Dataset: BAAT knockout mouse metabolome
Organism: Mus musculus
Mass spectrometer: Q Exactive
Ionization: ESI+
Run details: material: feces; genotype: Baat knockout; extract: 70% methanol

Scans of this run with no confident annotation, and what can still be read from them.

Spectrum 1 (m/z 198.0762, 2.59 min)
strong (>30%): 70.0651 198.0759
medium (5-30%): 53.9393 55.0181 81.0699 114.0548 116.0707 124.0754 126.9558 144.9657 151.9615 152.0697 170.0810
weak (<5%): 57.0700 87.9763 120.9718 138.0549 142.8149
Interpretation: [M+H-H2O]+ of C9H13NO5, probably Succinyl-L-proline, O=C(O)CCC(=O)N1CCCC1C(=O)O. Class: Carboxylic acids and derivatives.
Ranked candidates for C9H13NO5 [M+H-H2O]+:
- Succinyl-L-proline, O=C(O)CCC(=O)N1CCCC1C(=O)O 0.78
- other 0.22
Fragment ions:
- 55.0181 C3H3O+
- 57.0700 C4H9+
- 70.0651 C4H8N+ pyrrolinium (proline/pyrrolidine immonium)
- 81.0699 C6H9+
- 114.0548 C5H8NO2+
- 116.0707 C5H10NO2+
- 124.0754 C7H10NO+
- 138.0549 C7H8NO2+
- 152.0697 C8H10NO2+
- 170.0810 C8H12NO3+
- 198.0759 C9H12NO4+ (precursor)

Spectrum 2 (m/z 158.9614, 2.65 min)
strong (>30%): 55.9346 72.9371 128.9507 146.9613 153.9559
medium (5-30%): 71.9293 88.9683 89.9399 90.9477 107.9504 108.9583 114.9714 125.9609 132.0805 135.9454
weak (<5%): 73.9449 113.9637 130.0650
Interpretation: Reads as inorganic or metal-containing ion.

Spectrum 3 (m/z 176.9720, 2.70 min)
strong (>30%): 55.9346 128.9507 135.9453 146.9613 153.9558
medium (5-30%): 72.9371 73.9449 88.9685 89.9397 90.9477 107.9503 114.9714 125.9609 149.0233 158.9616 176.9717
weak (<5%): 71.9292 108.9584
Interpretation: Reads as inorganic or metal-containing ion.

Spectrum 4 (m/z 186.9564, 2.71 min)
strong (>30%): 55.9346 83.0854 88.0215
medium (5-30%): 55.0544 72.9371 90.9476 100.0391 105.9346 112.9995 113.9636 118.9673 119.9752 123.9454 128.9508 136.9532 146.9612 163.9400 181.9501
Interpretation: Reads as inorganic or metal-containing ion.

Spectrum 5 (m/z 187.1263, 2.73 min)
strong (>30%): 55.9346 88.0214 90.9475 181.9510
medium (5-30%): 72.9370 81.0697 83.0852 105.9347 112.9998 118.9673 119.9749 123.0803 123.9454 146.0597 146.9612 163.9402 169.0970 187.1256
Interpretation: Composition C9H19N2S+; not identified further. A better scan would help confirm this. Much of the strong signal is not assigned to this ion.

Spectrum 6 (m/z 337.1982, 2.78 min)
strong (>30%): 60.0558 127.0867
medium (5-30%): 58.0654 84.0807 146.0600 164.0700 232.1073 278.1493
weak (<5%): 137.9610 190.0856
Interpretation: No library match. Tentative formulas, best first: C15H25N6O3+ 0.32. Small ions: 127.0867 C6H11N2O+, 84.0807 C5H10N+, 58.0654 C3H8N+.

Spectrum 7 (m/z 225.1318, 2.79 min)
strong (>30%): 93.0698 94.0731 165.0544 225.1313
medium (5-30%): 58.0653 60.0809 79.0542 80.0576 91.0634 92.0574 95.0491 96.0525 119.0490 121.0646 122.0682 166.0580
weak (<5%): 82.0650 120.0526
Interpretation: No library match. Formula: undetermined. Losses from the precursor: C3H9N to 166.0580. Small ions: 121.0646 C8H9O+, 95.0491 C6H7O+, 93.0698 C7H9+, 79.0542 C6H7+, 60.0809 C3H10N+, 58.0653 C3H8N+.

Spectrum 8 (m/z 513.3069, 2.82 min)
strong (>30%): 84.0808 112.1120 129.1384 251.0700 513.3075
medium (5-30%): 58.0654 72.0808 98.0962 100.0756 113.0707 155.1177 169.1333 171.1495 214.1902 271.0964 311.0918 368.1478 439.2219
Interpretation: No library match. Tentative formulas, best first: C28H41N4O5+ 0.29. Small ions: 171.1495 C9H19N2O+, 169.1333 C9H17N2O+, 155.1177 C8H15N2O+, 129.1384 C7H17N2+, 113.0707 C5H9N2O+, 112.1120 C7H14N+, 100.0756 C5H10NO+, 98.0962 C6H12N+, 84.0808 C5H10N+, 72.0808 C4H10N+, 58.0654 C3H8N+. Commonly read as 84.0808 (lysine or pipecolate immonium), though other structures fit.

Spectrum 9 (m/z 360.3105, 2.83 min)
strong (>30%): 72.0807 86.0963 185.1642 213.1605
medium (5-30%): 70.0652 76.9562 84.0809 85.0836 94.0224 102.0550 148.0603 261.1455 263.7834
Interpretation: Best ion formula, uncertain: C20H42NO4+.
Fragment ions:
- 70.0652 C4H8N+
- 72.0807 C4H10N+
- 84.0809 C5H10N+
- 86.0963 C5H12N+
- 102.0550 C4H8NO2+
- 148.0603 C5H10NO4+

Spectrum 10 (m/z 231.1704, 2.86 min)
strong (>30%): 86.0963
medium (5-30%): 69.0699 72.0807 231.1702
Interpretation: [M+H]+ of C11H22N2O3; a weak lead is H-Ile-Val-OH, CCC(C)C(N)C(=O)NC(C(=O)O)C(C)C or something close to it. Class: Carboxylic acids and derivatives.
Ranked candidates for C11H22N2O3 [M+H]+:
- H-Ile-Val-OH, CCC(C)C(N)C(=O)NC(C(=O)O)C(C)C 0.52
- Leucylvaline, CC(C)CC(N)C(=O)NC(C(=O)O)C(C)C 0.06
- other 0.42
Fragment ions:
- 69.0699 C5H9+
- 72.0807 C4H10N+
- 86.0963 C5H12N+
- 231.1702 C11H23N2O3+ (precursor)

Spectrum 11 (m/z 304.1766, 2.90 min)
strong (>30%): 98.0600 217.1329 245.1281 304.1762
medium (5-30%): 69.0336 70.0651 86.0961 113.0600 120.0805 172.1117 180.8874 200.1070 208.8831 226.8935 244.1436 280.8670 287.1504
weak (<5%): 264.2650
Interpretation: [M+H]+ of C15H21N5O2; probably N=C(N)NCCCC1NC(=O)C(Cc2ccccc2)NC1=O or a near isomer. Class: Carboxylic acids and derivatives.
Ranked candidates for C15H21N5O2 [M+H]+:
- N=C(N)NCCCC1NC(=O)C(Cc2ccccc2)NC1=O 0.77
- other 0.23
Fragment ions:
- 69.0336 C4H5O+
- 70.0651 C4H8N+
- 86.0961 C5H12N+
- 98.0600 C5H8NO+
- 113.0600 C6H9O2+
- 120.0805 C8H10N+
- 172.1117 C12H14N+
- 200.1070 C13H14NO+
- 217.1329 C13H17N2O+
- 244.1436 C14H18N3O+
- 245.1281 C14H17N2O2+
- 287.1504 C15H19N4O2+
- 304.1762 C15H22N5O2+ (precursor)

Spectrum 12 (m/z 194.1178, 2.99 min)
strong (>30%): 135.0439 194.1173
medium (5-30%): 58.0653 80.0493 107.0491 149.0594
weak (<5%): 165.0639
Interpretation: [M]+ of C11H16NO2; best candidate, uncertain: (4-carboxyphenyl)methyl-trimethylazanium, C[N+](C)(C)Cc1ccc(C(=O)O)cc1.
Ranked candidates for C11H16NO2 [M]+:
- (4-carboxyphenyl)methyl-trimethylazanium, C[N+](C)(C)Cc1ccc(C(=O)O)cc1 0.55
- (3-carboxyphenyl)methyl-trimethylazanium, C[N+](C)(C)Cc1cccc(C(=O)O)c1 0.06
- other 0.39
Fragment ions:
- 58.0653 C3H8N+
- 80.0493 C5H6N+
- 107.0491 C7H7O+
- 135.0439 C8H7O2+
- 149.0594 C9H9O2+
- 194.1173 C11H16NO2+ (precursor)

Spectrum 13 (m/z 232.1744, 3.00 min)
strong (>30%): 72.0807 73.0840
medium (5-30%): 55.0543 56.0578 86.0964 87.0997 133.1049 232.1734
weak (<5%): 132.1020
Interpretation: Likely formula C11H22N2O3 ([M+H]+, ion C11H23N2O3+). Class: Carboxylic acids and derivatives. The selected precursor is its M+1 isotope peak.

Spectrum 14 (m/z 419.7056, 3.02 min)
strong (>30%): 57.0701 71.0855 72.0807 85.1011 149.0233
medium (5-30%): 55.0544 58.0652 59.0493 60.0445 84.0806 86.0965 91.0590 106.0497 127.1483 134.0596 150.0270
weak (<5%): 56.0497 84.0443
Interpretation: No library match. Formula: undetermined. Small ions: 127.1483 C9H19+, 106.0497 C3H8NO3+, 86.0965 C5H12N+, 85.1011 C6H13+, 84.0806 C5H10N+, 72.0807 C4H10N+, 71.0855 C5H11+, 60.0445 C2H6NO+, 59.0493 C3H7O+, 58.0652 C3H8N+, 57.0701 C4H9+, 55.0544 C4H7+.

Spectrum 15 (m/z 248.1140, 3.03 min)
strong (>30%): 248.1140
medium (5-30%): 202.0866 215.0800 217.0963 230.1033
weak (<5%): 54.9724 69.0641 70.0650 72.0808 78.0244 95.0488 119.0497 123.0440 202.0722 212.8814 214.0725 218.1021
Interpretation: Likely formula C11H13N5O2 ([M+H]+, ion C11H14N5O2+).
Ranked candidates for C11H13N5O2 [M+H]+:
- CC(CO)c1cn2c3nc[nH]c3c(=O)n(C)c2n1 (in silico) 0.17
- other 0.83
Fragment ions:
- 70.0650 C4H8N+
- 72.0808 C4H10N+
- 95.0488 C6H7O+
- 119.0497 C8H7O+
- 123.0440 C7H7O2+
- 202.0722 C9H8N5O+
- 214.0725 C10H8N5O+
- 215.0800 C10H9N5O+•
- 217.0963 C10H11N5O+•
- 230.1033 C11H12N5O+
- 248.1140 C11H14N5O2+ (precursor)
